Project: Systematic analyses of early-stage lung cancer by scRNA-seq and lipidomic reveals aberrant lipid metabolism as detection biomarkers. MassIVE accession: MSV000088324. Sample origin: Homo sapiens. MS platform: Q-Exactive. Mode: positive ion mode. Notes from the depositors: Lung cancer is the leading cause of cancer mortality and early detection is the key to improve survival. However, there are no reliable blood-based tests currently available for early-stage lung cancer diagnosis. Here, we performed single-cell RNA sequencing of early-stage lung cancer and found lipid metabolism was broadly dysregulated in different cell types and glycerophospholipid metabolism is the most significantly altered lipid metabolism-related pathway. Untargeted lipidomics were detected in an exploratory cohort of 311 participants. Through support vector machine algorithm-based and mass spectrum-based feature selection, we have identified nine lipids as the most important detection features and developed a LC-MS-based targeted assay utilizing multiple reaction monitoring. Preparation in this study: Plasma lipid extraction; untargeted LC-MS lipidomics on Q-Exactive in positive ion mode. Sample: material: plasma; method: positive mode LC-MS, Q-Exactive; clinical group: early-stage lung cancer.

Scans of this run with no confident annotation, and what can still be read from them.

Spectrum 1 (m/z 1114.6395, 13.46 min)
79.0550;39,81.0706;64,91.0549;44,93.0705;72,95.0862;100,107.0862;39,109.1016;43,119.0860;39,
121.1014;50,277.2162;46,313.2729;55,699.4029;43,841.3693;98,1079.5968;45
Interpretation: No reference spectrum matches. Formula: undetermined. Fragments with one fitting formula: 121.1014 C9H13+, 119.0860 C9H11+, 109.1016 C8H13+, 107.0862 C8H11+, 95.0862 C7H11+, 93.0705 C7H9+, 91.0549 C7H7+, 81.0706 C6H9+, 79.0550 C6H7+. Commonly read as 91.0549 (benzyl or tropylium), though other structures fit.

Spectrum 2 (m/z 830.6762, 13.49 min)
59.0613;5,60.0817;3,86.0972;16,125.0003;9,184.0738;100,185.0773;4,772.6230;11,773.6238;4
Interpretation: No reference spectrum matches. Formula: undetermined. Fragments with one fitting formula: 86.0972 C5H12N+, 59.0613 C2H7N2+.

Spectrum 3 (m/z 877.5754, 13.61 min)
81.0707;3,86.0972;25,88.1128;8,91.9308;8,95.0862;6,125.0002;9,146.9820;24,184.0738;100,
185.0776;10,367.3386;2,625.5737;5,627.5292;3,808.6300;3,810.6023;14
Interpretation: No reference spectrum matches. Formula: undetermined. Fragments with one fitting formula: 95.0862 C7H11+, 88.1128 C5H14N+, 86.0972 C5H12N+.

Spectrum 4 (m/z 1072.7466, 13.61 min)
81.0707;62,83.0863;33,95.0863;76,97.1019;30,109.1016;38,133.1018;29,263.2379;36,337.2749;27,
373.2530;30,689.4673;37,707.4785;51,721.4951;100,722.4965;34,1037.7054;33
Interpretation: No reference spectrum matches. Formula: undetermined. Fragments with one fitting formula: 133.1018 C10H13+, 109.1016 C8H13+, 97.1019 C7H13+, 95.0863 C7H11+, 83.0863 C6H11+, 81.0707 C6H9+.

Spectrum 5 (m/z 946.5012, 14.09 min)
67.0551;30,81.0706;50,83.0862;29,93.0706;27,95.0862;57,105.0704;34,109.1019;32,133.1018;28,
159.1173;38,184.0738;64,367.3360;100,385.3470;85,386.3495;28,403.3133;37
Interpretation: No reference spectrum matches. Formula: undetermined. Fragments with one fitting formula: 159.1173 C12H15+, 133.1018 C10H13+, 109.1019 C8H13+, 105.0704 C8H9+, 95.0862 C7H11+, 93.0706 C7H9+, 83.0862 C6H11+, 81.0706 C6H9+, 67.0551 C5H7+.

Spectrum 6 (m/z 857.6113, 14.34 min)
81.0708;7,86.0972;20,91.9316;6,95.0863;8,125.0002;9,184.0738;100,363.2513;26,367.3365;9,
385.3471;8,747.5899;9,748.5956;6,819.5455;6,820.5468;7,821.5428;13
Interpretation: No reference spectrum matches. Formula: undetermined. Fragments with one fitting formula: 95.0863 C7H11+, 86.0972 C5H12N+, 81.0708 C6H9+.

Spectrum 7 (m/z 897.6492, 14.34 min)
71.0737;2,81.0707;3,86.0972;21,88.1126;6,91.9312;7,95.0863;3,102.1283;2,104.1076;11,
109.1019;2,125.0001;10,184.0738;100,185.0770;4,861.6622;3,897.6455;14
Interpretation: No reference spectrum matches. Formula: undetermined. Fragments with one fitting formula: 104.1076 C5H14NO+, 88.1126 C5H14N+, 86.0972 C5H12N+.

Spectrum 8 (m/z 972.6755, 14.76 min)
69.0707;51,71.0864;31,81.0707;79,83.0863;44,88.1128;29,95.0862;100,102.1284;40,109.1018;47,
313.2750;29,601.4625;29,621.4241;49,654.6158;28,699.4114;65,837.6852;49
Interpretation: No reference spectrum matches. Formula: undetermined. Fragments with one fitting formula: 109.1018 C8H13+, 102.1284 C6H16N+, 95.0862 C7H11+, 88.1128 C5H14N+, 83.0863 C6H11+, 81.0707 C6H9+, 71.0864 C5H11+, 69.0707 C5H9+.

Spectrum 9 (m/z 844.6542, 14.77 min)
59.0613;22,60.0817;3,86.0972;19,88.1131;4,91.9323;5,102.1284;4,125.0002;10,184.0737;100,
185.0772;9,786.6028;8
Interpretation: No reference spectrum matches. Formula: undetermined. Fragments with one fitting formula: 86.0972 C5H12N+, 59.0613 C2H7N2+.

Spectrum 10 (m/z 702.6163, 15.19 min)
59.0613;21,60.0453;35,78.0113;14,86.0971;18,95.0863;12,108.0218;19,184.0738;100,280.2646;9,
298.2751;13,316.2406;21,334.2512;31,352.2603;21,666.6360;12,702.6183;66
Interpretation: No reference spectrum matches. Formula: undetermined. Fragments with one fitting formula: 95.0863 C7H11+, 86.0971 C5H12N+, 60.0453 C2H6NO+, 59.0613 C2H7N2+.

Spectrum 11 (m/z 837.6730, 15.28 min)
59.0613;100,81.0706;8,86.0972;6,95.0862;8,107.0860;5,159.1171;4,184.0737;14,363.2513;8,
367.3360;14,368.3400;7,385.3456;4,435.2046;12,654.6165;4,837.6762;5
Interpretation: Best ion formula, uncertain: C50H94O7P+. Another ion of the same compound would help confirm this. Some main peaks are unassigned, so the spectrum may be mixed.

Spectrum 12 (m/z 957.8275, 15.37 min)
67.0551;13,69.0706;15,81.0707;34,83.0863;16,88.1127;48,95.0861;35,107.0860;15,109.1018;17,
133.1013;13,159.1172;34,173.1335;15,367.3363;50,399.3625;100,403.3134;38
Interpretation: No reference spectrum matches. Formula: undetermined. Fragments with one fitting formula: 173.1335 C13H17+, 159.1172 C12H15+, 133.1013 C10H13+, 109.1018 C8H13+, 107.0860 C8H11+, 95.0861 C7H11+, 88.1127 C5H14N+, 83.0863 C6H11+, 81.0707 C6H9+, 69.0706 C5H9+, 67.0551 C5H7+.

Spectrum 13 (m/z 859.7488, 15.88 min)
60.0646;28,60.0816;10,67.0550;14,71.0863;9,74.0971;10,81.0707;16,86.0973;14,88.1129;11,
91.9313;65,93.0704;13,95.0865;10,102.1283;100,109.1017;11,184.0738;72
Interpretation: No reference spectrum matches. Formula: undetermined. Fragments with one fitting formula: 109.1017 C8H13+, 102.1283 C6H16N+, 95.0865 C7H11+, 93.0704 C7H9+, 88.1129 C5H14N+, 86.0973 C5H12N+, 81.0707 C6H9+, 74.0971 C4H12N+, 71.0863 C5H11+, 67.0550 C5H7+, 60.0816 C3H10N+.

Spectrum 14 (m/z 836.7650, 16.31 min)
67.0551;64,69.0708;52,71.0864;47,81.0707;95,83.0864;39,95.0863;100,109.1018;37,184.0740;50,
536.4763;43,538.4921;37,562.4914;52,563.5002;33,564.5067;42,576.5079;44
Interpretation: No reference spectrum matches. Formula: undetermined. Fragments with one fitting formula: 109.1018 C8H13+, 95.0863 C7H11+, 83.0864 C6H11+, 81.0707 C6H9+, 71.0864 C5H11+, 69.0708 C5H9+, 67.0551 C5H7+.

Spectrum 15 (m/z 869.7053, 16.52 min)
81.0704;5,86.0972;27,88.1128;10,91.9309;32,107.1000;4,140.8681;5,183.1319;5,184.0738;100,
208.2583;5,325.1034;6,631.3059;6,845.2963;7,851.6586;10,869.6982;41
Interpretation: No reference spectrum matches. Formula: undetermined. Fragments with one fitting formula: 88.1128 C5H14N+, 86.0972 C5H12N+.

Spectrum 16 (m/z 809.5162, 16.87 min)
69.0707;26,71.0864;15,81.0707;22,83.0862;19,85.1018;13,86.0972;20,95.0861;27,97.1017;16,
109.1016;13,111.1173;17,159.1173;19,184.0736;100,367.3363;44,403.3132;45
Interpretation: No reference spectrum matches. Formula: undetermined. Fragments with one fitting formula: 159.1173 C12H15+, 111.1173 C8H15+, 109.1016 C8H13+, 97.1017 C7H13+, 95.0861 C7H11+, 86.0972 C5H12N+, 85.1018 C6H13+, 83.0862 C6H11+, 81.0707 C6H9+, 71.0864 C5H11+, 69.0707 C5H9+.

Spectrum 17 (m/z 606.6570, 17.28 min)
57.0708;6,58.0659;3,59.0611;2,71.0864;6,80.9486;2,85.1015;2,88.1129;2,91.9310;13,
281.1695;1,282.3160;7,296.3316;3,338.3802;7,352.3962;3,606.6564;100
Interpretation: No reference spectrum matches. Formula: undetermined. Fragments with one fitting formula: 88.1129 C5H14N+, 85.1015 C6H13+, 71.0864 C5H11+, 59.0611 C2H7N2+, 58.0659 C3H8N+, 57.0708 C4H9+.
